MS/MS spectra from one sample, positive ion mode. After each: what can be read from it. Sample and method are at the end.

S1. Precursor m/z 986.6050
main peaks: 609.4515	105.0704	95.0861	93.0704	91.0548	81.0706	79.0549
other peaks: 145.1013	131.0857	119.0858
Low-mass fragments fit 105.0704 C8H9+, 93.0704 C7H9+, 91.0548 C7H7+. Possible markers: 91.0548 (benzyl or tropylium). Formula: undetermined. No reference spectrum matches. Energy setting: 27.5.

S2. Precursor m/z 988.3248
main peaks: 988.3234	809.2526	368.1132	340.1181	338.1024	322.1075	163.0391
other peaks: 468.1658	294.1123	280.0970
Formula: undetermined. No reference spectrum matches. Energy setting: 27.5.

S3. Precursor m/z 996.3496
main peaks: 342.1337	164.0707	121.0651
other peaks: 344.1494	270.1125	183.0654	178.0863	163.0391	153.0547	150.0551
Low-mass fragments fit 153.0547 C8H9O3+, 121.0651 C8H9O+. Formula: undetermined. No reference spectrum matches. Energy setting: 27.5.

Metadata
Organism listed for the study: Osmanthus fragrans
Instrument: Q Exactive
Study: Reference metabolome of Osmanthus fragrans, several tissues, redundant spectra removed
